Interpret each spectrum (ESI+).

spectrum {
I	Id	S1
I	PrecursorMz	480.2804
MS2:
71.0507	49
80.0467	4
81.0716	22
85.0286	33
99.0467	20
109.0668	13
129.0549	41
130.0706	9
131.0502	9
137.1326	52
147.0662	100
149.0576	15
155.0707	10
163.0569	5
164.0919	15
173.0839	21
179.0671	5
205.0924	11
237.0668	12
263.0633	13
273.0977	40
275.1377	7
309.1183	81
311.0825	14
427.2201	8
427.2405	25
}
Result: Best ion formula, uncertain: C22H42NO10+. Eluted at 258 s.
Peaks:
  71.0507: C4H7O+
  81.0716: C6H9+
  85.0286: C4H5O2+
  129.0549: C6H9O3+
  131.0502: C9H7O+
  137.1326: C10H17+
  147.0662: C6H11O4+
  155.0707: C8H11O3+
  164.0919: C6H14NO4+
  309.1183: C12H21O9+

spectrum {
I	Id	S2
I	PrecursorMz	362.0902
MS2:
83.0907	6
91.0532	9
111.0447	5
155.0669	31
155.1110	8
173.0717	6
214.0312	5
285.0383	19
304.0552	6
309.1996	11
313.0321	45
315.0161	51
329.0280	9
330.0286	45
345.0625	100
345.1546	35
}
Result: Tentative formulas, best first: C15H18F2NO5S+ (58% of fragment height). Neutral losses: NH3 to 345.0625. Eluted at 261 s.

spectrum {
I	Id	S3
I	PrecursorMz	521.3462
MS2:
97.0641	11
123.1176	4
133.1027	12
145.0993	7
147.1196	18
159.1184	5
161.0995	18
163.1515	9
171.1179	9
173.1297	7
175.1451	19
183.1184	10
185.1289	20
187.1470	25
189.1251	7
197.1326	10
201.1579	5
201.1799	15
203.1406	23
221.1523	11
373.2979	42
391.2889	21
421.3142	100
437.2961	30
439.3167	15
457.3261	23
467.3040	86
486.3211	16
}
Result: Best ion formula, uncertain: C30H49O7+. Eluted at 265 s.
Peaks:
  97.0641: C6H9O+
  123.1176: C9H15+
  133.1027: C10H13+
  159.1184: C12H15+
  171.1179: C13H15+
  183.1184: C14H15+
  187.1470: C14H19+
  197.1326: C15H17+
  221.1523: C14H21O2+
  373.2979: C21H41O5+
  439.3167: C29H43O3+
  467.3040: C26H43O7+

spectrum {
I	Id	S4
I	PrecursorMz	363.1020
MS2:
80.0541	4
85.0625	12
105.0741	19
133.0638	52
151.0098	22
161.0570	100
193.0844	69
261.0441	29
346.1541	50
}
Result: Tentative formulas, best first: C17H19N2O5S+ (76% of fragment height). Eluted at 275 s.

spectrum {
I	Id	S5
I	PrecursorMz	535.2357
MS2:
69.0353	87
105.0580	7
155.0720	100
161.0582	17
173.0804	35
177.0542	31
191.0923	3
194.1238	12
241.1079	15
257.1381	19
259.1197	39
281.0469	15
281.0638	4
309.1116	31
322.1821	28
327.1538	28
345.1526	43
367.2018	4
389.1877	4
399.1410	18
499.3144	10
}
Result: Best ion formula, uncertain: C24H39O13+. Another ion of the same compound would help confirm this. Eluted at 277 s.
Peaks:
  155.0720: C8H11O3+
  161.0582: C10H9O2+
  173.0804: C8H13O4+
  177.0542: C10H9O3+
  241.1079: C12H17O5+
  257.1381: C13H21O5+
  259.1197: C12H19O6+
  281.0469: C16H9O5+
  345.1526: C16H25O8+

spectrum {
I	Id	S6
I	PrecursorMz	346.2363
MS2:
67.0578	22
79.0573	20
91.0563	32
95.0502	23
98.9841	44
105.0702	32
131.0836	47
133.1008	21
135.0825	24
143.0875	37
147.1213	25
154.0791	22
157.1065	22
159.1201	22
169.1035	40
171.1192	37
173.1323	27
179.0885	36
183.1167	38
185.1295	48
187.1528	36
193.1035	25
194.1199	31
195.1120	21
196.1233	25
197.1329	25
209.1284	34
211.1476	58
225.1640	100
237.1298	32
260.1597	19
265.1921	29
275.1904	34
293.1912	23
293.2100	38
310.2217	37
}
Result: Best ion formula, uncertain: C21H32NO3+. Much of the strong signal is not assigned to this ion. Eluted at 281 s.

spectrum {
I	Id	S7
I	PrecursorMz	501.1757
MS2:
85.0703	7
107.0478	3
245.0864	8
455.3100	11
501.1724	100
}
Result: Ion formula C21H34KO11+; adduct and structure open. Another ion of the same compound would help confirm this. Eluted at 282 s.

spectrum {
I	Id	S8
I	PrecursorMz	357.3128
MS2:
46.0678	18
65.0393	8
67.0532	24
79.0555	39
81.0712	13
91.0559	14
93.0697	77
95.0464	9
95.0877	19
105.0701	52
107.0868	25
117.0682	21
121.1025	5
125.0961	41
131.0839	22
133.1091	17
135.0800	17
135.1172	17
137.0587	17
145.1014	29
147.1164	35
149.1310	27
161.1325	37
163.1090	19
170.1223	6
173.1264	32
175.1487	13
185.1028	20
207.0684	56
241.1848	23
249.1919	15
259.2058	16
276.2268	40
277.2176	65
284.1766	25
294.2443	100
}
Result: Tentative formulas, best first: C20H41N2O3+ (62% of fragment height). Low-mass fragments fit 135.1172 C10H15+, 121.1025 C9H13+, 107.0868 C8H11+, 81.0712 C6H9+, 79.0555 C6H7+, 65.0393 C5H5+. Eluted at 305 s.

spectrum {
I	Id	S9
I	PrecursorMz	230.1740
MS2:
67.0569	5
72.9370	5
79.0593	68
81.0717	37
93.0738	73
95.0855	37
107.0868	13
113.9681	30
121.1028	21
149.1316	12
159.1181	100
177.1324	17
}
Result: Best ion formula, uncertain: C12H24NO3+. Much of the strong signal is not assigned to this ion. Eluted at 308 s.

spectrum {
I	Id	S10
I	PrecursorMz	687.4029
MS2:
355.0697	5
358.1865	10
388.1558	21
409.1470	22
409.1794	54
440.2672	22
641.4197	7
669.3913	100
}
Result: Tentative formulas, best first: C34H59N2O12+ (100% of fragment height). Neutral losses: H2O to 669.3913. Eluted at 311 s.

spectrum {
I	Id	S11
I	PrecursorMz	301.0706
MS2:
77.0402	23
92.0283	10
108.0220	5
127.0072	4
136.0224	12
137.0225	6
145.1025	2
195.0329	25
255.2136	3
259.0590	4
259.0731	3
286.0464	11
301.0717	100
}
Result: Ion formula C16H13O6+; adduct and structure open. Eluted at 316 s.

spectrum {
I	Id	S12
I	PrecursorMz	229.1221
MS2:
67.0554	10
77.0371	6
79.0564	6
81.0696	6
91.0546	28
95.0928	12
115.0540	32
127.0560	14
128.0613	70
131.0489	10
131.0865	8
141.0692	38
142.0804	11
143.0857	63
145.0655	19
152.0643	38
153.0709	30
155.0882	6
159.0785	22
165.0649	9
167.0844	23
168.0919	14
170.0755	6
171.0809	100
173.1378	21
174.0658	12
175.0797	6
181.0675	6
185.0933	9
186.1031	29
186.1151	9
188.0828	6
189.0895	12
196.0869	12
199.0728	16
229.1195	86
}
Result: Tentative formulas, best first: C15H17O2+ (75% of fragment height). If C15H17O2+: assigned ions: 189.0895 C12H13O2+, 171.0809 C12H11O+, 167.0844 C13H11+, 153.0709 C12H9+, 145.0655 C10H9O+, 143.0857 C11H11+, 141.0692 C11H9+, 131.0865 C10H11+, 131.0489 C9H7O+, 127.0560 C10H7+, 115.0540 C9H7+, 91.0546 C7H7+, 81.0696 C6H9+, 77.0371 C6H5+, 67.0554 C5H7+. Eluted at 321 s.

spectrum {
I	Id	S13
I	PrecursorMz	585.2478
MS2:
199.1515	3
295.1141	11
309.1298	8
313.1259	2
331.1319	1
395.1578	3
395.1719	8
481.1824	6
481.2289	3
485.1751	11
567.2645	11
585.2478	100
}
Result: Best ion formula, uncertain: C26H42NaO13+. Another ion of the same compound would help confirm this. Eluted at 323 s.
Peaks:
  395.1578: C16H27O11+
  585.2478: C26H42NaO13+ (precursor)

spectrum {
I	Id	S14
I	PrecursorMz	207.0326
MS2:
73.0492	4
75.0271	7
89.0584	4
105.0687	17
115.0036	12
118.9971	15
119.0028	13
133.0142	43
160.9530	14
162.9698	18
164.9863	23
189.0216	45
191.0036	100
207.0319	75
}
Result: Neutral losses: H2O to 189.0216, C3H6 to 164.9863. Eluted at 328 s.

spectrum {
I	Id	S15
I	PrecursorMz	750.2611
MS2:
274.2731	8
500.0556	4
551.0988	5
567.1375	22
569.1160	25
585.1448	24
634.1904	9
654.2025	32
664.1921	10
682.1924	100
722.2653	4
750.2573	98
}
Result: Tentative formulas, best first: C35H44NO17+ (98% of fragment height). Eluted at 349 s.

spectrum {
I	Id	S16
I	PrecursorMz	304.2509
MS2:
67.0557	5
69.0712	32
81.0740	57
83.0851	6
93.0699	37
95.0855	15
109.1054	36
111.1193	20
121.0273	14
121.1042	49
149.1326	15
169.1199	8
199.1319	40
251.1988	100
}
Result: Best ion formula, uncertain: C16H34NO4+. A better scan would help confirm this. Eluted at 350 s.

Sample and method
Source given for the study: unidentified soil organisms
Instrument: TripleTOF 5600
This injection: material: soil; method: positive mode, TripleTOF 5600
Dataset: Nitrogen deposition soil samples
Tags: untargeted soil metabolomics
